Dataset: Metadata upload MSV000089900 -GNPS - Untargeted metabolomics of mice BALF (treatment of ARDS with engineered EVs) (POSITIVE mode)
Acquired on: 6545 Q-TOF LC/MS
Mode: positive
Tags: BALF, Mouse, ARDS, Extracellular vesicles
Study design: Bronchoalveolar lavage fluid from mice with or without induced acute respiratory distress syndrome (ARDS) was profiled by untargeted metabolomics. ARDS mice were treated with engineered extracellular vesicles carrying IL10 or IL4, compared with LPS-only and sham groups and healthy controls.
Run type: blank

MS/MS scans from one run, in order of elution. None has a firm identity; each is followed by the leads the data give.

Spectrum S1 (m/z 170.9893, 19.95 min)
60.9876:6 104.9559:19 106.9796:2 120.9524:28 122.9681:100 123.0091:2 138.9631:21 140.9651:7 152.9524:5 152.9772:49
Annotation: Reads as inorganic or metal-containing ion.

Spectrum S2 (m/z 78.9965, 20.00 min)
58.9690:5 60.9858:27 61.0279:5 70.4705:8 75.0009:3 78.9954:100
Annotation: Reads as inorganic or metal-containing ion. A better scan would help confirm this.

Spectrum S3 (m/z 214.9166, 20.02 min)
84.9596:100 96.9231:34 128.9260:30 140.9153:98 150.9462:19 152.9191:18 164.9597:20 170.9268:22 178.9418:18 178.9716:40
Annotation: Reads as inorganic or metal-containing ion.

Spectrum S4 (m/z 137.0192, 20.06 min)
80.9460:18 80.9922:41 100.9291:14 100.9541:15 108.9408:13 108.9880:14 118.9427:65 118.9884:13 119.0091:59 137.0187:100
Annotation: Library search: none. No confident formula. Precursor loses H2O to 119.0091, C2H4 to 108.9880.

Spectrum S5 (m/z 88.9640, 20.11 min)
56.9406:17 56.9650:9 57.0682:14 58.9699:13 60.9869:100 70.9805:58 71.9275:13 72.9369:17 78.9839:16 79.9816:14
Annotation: Reads as inorganic or metal-containing ion.

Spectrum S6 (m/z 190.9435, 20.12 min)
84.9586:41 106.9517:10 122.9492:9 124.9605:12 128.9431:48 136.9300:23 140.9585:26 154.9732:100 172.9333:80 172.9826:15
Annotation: Reads as inorganic or metal-containing ion.

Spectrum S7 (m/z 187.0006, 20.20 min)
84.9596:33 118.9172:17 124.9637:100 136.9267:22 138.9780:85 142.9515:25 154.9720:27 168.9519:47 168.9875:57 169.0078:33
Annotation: Tentative composition C3H8O7P+.

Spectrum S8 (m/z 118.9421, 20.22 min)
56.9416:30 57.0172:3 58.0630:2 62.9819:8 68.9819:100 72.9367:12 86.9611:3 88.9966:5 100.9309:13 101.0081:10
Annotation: Reads as inorganic or metal-containing ion.

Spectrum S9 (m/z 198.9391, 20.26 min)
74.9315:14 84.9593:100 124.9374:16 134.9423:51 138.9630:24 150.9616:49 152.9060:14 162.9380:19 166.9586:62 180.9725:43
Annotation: Reads as inorganic or metal-containing ion.

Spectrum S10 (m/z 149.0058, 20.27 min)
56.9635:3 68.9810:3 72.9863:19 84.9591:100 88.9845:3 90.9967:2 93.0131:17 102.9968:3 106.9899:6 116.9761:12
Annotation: Reads as inorganic or metal-containing ion.

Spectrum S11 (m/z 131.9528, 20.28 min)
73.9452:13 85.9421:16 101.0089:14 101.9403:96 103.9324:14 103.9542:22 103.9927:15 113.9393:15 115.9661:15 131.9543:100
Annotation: Reads as inorganic or metal-containing ion.

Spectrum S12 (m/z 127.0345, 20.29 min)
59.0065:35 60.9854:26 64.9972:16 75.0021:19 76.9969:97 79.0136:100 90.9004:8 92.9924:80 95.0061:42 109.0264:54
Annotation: Likely magnesium adduct ion: MgC3H7N2O2+.

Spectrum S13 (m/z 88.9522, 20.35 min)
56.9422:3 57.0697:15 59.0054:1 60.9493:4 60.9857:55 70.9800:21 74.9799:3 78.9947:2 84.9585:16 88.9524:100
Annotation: Reads as inorganic or metal-containing ion.

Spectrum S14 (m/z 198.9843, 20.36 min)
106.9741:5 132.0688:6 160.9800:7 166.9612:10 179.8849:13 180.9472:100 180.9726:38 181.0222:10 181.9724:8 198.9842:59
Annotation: Reads as inorganic or metal-containing ion.

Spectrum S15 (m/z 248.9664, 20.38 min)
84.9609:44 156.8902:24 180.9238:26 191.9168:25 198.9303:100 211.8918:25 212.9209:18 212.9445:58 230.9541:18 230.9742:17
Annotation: Reads as inorganic or metal-containing ion. A better scan would help confirm this.

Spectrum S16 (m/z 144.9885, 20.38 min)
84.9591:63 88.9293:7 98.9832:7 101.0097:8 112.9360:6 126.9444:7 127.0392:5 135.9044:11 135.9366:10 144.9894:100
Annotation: Reads as inorganic or metal-containing ion.

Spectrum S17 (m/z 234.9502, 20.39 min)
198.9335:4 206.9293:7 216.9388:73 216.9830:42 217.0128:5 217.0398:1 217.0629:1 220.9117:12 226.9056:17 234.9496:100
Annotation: Reads as inorganic or metal-containing ion. A better scan would help confirm this.

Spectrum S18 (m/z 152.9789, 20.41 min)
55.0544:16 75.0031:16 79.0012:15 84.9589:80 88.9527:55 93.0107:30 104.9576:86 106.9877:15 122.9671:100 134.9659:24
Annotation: Reads as inorganic or metal-containing ion.

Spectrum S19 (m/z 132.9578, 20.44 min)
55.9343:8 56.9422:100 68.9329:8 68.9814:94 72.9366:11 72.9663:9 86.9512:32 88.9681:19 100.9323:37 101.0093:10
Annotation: Reads as inorganic or metal-containing ion.

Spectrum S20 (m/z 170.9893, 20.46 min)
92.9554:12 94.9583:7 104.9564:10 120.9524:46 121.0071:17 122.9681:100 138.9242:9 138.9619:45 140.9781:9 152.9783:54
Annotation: Reads as inorganic or metal-containing ion.

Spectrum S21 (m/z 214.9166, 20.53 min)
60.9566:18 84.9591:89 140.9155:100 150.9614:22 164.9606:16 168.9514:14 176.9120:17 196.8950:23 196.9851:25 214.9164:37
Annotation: Reads as inorganic or metal-containing ion. A better scan would help confirm this.

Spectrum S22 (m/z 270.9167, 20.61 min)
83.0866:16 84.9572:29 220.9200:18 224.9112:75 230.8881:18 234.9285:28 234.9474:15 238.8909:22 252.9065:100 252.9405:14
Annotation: Reads as inorganic or metal-containing ion.

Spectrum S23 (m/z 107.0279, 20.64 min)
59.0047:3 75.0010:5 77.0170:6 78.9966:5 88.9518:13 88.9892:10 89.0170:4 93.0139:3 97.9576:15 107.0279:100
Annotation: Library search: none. No confident formula. Precursor loses H2O to 89.0170, C2H4 to 78.9966, CH2O to 77.0170, CH4O to 75.0010.

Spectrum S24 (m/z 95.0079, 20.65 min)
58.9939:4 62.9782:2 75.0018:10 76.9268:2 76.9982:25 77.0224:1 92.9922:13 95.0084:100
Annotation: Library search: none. No confident formula. Precursor loses H2O to 76.9982, HF to 75.0018.

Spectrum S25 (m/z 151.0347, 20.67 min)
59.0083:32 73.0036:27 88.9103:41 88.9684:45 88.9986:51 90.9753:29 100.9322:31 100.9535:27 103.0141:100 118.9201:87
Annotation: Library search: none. No confident formula.

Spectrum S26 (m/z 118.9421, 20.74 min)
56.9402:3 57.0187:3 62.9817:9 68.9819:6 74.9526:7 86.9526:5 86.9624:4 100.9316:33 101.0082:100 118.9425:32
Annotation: Reads as inorganic or metal-containing ion.

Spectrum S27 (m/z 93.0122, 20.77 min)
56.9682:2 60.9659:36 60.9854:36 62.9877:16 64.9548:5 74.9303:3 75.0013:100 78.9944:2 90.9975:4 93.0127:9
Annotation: Ion CH5N2OS+, likely [M+H]+ of CH4N2OS; structure open.
Ranked candidates for CH4N2OS [M+H]+: 0.07 hydroxythiourea, NC(=S)NO; 0.07 diazenyl-methyl-oxidosulfanium, C[S+]([O-])N=N; 0.04 hydroxy (1E)-N-aminomethanimidothioate, NN=CSO; 0.03 hydroxy carbamimidothioate, N=C(N)SO; 0.03 methoxysulfanyldiazene, COSN=N; 0.76 other

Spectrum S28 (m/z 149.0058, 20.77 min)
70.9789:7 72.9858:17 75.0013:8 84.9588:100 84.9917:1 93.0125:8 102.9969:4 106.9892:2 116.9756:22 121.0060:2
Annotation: Reads as inorganic or metal-containing ion.

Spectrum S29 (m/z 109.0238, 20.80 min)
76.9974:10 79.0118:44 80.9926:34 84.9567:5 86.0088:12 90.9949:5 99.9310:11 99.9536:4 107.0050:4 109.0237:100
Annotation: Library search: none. No confident formula. Precursor loses C2H4 to 80.9926, CH2O to 79.0118, CH4O to 76.9974.

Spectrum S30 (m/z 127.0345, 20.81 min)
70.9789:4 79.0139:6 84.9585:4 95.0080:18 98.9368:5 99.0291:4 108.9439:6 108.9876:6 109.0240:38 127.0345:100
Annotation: Likely magnesium adduct ion: MgC3H7N2O2+. A better scan would help confirm this.

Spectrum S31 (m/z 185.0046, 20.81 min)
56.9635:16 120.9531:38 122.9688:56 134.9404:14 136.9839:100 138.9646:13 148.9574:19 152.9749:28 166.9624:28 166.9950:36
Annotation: Reads as inorganic or metal-containing ion.

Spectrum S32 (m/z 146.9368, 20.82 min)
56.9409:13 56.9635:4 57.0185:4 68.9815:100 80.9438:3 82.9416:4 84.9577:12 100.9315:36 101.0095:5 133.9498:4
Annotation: Reads as inorganic or metal-containing ion.

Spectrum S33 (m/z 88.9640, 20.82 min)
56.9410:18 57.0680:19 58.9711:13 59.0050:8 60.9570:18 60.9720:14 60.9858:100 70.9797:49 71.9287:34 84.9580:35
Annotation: Reads as inorganic or metal-containing ion.

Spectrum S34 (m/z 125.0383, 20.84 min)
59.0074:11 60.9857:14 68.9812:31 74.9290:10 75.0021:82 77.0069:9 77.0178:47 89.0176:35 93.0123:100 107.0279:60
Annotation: Likely aluminium adduct ion: AlC2H10O4+.
